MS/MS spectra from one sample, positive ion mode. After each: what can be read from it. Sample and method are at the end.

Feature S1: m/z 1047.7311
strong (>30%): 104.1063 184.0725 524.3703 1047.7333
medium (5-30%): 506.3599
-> The ion is C52H109N2O14P2+. Elutes at 780 s.

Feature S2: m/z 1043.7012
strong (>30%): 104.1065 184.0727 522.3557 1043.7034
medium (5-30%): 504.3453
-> Ion formula probably C52H105N2O14P2+. Elutes at 724 s.

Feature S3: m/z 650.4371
strong (>30%): 184.0725
medium (5-30%): 337.1569 650.4367 [precursor]
weak (<5%): 86.0955 [C5H12N+]
-> Likely the lipid PC 25:1;O (C33H64NO9P, [M+H]+). Elutes at 822 s.

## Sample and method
Source: Mus musculus
Acquired on: impact II
Preparation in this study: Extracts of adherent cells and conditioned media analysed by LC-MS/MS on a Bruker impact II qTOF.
Treatment: unexposed control
Strain: LA-4
Time: 3 h post exposure
Material: cells
Dataset: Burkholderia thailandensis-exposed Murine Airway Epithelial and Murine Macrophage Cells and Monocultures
